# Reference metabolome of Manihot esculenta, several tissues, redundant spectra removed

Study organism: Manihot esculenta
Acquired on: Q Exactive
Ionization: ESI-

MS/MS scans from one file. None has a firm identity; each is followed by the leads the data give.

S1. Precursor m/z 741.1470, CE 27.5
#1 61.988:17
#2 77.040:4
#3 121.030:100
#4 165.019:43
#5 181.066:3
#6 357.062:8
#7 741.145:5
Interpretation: Best ion formula, uncertain: C38H29O16-. Estimated probability 0.80.
Assigned peaks: 741.145: precursor; 357.062: C18H13O8-; 165.019: C8H5O4-; 121.030: C7H5O2-

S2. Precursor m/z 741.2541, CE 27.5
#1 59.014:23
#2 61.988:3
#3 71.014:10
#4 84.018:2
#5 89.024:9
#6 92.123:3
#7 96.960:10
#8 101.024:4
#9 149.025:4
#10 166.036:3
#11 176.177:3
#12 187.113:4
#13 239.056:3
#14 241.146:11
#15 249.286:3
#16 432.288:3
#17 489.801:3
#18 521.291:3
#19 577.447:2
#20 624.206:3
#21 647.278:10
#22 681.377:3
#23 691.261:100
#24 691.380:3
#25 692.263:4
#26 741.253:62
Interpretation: Low-mass fragments fit 89.024 C3H5O3-, 71.014 C3H3O2-, 59.014 C2H3O2-. Formula candidates: C36H46N4O7PS2- (score 0.19, explains 84%). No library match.

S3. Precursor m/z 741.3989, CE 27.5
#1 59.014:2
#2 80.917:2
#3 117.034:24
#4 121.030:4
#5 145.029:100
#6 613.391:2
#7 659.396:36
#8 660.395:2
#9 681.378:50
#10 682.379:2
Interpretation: Mass differences fit C2H4O2 to 681.378. Formula candidates: C45H57O9- (score 0.20, explains 85%). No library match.

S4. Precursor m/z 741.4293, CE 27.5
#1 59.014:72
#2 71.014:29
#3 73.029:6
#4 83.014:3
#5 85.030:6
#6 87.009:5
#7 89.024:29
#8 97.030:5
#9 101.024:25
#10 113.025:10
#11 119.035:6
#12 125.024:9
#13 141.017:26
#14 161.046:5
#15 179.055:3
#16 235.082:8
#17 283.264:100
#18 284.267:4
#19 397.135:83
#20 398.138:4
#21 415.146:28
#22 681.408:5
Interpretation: Low-mass fragments fit 125.024 C6H5O3-, 119.035 C4H7O4-, 113.025 C5H5O3-, 101.024 C4H5O3-, 97.030 C5H5O2-, 89.024 C3H5O3-, 85.030 C4H5O2-, 73.029 C3H5O2-, 71.014 C3H3O2-, 59.014 C2H3O2-. Possible markers: 89.024 (lactate). Formula candidates: C36H61N4O12- (score 0.08, explains 91%). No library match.

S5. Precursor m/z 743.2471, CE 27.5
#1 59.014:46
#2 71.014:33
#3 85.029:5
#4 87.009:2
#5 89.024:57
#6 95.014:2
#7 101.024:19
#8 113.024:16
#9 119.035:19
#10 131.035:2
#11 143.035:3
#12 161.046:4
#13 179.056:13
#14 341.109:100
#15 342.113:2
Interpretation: Low-mass fragments fit 119.035 C4H7O4-, 113.024 C5H5O3-, 101.024 C4H5O3-, 89.024 C3H5O3-, 71.014 C3H3O2-, 59.014 C2H3O2-. Possible markers: 113.024 (hexuronic acid or hexose fragment), 89.024 (lactate). Formula candidates: C27H43N4O20- (score 0.24, explains 100%). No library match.

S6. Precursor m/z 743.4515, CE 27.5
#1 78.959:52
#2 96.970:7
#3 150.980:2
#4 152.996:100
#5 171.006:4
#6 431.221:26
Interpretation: Formula candidates: C39H68O11P- (score 0.43, explains 96%). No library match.

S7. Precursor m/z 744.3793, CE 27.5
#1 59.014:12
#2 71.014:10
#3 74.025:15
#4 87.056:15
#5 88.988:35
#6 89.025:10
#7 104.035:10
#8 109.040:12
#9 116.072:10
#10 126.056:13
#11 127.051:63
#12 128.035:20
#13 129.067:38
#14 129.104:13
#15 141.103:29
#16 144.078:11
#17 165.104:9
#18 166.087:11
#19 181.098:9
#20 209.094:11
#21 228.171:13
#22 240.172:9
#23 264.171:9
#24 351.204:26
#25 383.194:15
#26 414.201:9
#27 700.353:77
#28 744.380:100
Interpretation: Low-mass fragments fit 165.104 C9H13N2O-, 144.078 C5H10N3O2-, 141.103 C7H13N2O-, 129.104 C6H13N2O-, 129.067 C5H9N2O2-, 128.035 C5H6NO3-, 127.051 C5H7N2O2-, 126.056 C6H8NO2-, 116.072 C5H10NO2-, 109.040 C5H5N2O-, 104.035 C3H6NO3-, 89.025 C3H5O3-, 87.056 C3H7N2O-, 74.025 C2H4NO2-, 71.014 C3H3O2-, 59.014 C2H3O2-. Possible markers: 74.025 (glycinate). No confident formula. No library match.

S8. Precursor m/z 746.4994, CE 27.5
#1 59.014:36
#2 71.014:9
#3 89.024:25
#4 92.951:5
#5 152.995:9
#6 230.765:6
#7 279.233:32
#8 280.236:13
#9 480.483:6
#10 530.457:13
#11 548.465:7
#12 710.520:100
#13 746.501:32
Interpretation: Mass differences fit HCl to 710.520. Low-mass fragments fit 89.024 C3H5O3-, 71.014 C3H3O2-, 59.014 C2H3O2-. Possible markers: 89.024 (lactate). No confident formula. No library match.

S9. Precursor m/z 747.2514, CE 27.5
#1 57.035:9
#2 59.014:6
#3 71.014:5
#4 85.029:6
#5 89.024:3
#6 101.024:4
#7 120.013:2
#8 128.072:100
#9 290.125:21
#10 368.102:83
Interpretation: Low-mass fragments fit 128.072 C6H10NO2-, 85.029 C4H5O2-, 59.014 C2H3O2-, 57.035 C3H5O-. No confident formula. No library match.

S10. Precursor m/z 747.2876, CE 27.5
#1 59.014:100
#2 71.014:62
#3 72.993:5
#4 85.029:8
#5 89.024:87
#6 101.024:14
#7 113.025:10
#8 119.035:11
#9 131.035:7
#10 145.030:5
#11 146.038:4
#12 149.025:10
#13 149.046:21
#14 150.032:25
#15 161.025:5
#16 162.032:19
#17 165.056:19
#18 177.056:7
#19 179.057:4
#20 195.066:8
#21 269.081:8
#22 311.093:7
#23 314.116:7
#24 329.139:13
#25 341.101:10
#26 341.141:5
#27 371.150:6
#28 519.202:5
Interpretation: Best ion formula, uncertain: C37H47O16-. Estimated probability 0.57.
Assigned peaks: 519.202: C30H31O8-; 371.150: C21H23O6-; 341.101: C19H17O6-; 329.139: C19H21O5-; 311.093: C18H15O5-; 269.081: C16H13O4-; 195.066: C10H11O4-; 179.057: C6H11O6-; 177.056: C10H9O3-; 165.056: C9H9O3-; 162.032: C9H6O3-•; 161.025: C9H5O3-; 150.032: C8H6O3-•; 149.046: C5H9O5-; 145.030: C9H5O2-; 131.035: C5H7O4-; 119.035: C4H7O4-; 113.025: C5H5O3-; 101.024: C4H5O3-; 89.024: C3H5O3-; 85.029: C4H5O2-; 72.993: C2HO3-; 71.014: C3H3O2-; 59.014: C2H3O2-

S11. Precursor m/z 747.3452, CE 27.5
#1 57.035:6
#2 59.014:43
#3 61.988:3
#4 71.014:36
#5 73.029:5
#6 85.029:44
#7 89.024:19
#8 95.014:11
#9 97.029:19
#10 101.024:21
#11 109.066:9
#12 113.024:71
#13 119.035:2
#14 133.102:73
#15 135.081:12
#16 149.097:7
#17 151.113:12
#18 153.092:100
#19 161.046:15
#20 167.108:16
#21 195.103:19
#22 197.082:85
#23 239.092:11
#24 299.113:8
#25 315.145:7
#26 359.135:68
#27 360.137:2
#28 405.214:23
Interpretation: Best ion formula, uncertain: C35H55O17-. Estimated probability 0.59.
Assigned peaks: 405.214: C19H33O9-; 359.135: C16H23O9-; 315.145: C15H23O7-; 299.113: C14H19O7-; 239.092: C12H15O5-; 197.082: C10H13O4-; 195.103: C11H15O3-; 167.108: C10H15O2-; 161.046: C6H9O5-; 153.092: C9H13O2-; 151.113: C10H15O-; 149.097: C10H13O-; 135.081: C9H11O-; 133.102: C10H13-; 113.024: C5H5O3-; 109.066: C7H9O-; 101.024: C4H5O3-; 97.029: C5H5O2-; 95.014: C5H3O2-; 89.024: C3H5O3-; 85.029: C4H5O2-; 73.029: C3H5O2-; 71.014: C3H3O2-; 59.014: C2H3O2-; 57.035: C3H5O-

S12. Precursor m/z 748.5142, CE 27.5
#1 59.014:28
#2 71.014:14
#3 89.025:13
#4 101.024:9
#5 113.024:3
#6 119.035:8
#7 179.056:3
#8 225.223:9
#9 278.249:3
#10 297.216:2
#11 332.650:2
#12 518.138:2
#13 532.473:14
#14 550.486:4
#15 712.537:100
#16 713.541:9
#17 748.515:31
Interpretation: A weak lead: HexCer 34:2;O3, C40H75NO9, [M+Cl]-. Estimated probability 0.54.
Assigned peaks: 748.515: precursor; 712.537: C40H74NO9- (HCl lost); 532.473: C34H62NO3-; 225.223: C15H29O-; 119.035: C4H7O4-; 101.024: C4H5O3-; 89.025: C3H5O3-; 71.014: C3H3O2-; 59.014: C2H3O2-

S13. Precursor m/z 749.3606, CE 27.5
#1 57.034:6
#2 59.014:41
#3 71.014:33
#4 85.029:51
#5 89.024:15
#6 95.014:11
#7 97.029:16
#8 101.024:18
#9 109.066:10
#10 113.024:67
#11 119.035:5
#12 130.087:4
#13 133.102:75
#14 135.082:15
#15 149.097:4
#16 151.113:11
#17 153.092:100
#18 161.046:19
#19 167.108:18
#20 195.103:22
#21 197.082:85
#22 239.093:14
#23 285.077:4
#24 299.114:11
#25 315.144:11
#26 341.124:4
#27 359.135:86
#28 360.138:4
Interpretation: Formula candidates: C35H57O17- (score 0.87, explains 100%). If C35H57O17-: assigned ions: 359.135 C16H23O9-, 315.144 C15H23O7-, 299.114 C14H19O7-, 285.077 C16H13O5-, 239.093 C12H15O5-, 197.082 C10H13O4-, 195.103 C11H15O3-, 167.108 C10H15O2-, 161.046 C6H9O5-, 153.092 C9H13O2-, 151.113 C10H15O-, 149.097 C10H13O-, 135.082 C9H11O-, 133.102 C10H13-, 119.035 C4H7O4-, 113.024 C5H5O3-, 109.066 C7H9O-, 101.024 C4H5O3-, 97.029 C5H5O2-, 95.014 C5H3O2-, 89.024 C3H5O3-, 85.029 C4H5O2-, 71.014 C3H3O2-, 59.014 C2H3O2-, 57.034 C3H5O-. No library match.

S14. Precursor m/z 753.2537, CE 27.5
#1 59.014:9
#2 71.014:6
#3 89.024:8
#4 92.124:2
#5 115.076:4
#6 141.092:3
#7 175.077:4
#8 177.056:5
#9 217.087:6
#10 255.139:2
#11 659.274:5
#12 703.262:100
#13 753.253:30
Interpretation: Low-mass fragments fit 89.024 C3H5O3-, 71.014 C3H3O2-, 59.014 C2H3O2-. No confident formula. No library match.

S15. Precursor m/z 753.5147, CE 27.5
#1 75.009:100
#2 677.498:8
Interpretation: Formula candidates: C42H73O11- (score 0.81, explains 100%). The first would be C42H74O11 as [M-H]-. If C42H73O11-: assigned ions: 677.498 C40H69O8-, 75.009 C2H3O3-. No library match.

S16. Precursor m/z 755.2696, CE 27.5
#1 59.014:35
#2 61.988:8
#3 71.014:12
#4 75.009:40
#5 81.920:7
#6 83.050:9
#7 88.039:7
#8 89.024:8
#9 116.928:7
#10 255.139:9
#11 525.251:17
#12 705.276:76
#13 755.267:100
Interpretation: Low-mass fragments fit 89.024 C3H5O3-, 83.050 C5H7O-, 75.009 C2H3O3-, 71.014 C3H3O2-, 59.014 C2H3O2-. No confident formula. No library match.

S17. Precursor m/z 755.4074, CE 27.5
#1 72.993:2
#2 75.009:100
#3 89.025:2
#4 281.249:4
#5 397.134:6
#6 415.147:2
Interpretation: Formula candidates: C35H63O17- (score 0.82, explains 100%); C36H59N4O13- (score 0.09, explains 100%). If C35H63O17-: fragment formulas: 397.134 C15H25O12-, 281.249 C18H33O2-, 75.009 C2H3O3-. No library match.

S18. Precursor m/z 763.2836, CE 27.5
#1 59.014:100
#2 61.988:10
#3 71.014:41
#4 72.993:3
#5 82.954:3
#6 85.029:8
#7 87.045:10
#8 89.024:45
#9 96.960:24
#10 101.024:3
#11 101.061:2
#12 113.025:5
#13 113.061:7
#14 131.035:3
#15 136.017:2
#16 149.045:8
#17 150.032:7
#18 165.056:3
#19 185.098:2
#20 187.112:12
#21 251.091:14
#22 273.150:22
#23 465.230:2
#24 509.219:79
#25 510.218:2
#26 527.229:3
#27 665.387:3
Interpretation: Low-mass fragments fit 149.045 C5H9O5-, 113.061 C6H9O2-, 89.024 C3H5O3-, 87.045 C4H7O2-, 85.029 C4H5O2-, 71.014 C3H3O2-, 59.014 C2H3O2-. Possible markers: 89.024 (lactate). No confident formula. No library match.

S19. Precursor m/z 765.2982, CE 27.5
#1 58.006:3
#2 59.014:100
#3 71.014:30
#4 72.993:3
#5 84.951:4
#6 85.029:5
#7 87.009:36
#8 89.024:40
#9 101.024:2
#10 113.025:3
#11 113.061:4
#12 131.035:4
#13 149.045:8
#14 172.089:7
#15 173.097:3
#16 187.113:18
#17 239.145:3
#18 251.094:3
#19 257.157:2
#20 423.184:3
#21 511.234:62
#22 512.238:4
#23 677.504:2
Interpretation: Best ion formula, uncertain: C37H49O17-. Estimated probability 0.88.
Assigned peaks: 511.234: C29H35O8-; 187.113: C13H15O-; 149.045: C5H9O5-; 131.035: C5H7O4-; 113.061: C6H9O2-; 89.024: C3H5O3-; 87.009: C3H3O3-; 85.029: C4H5O2-; 71.014: C3H3O2-; 59.014: C2H3O2-
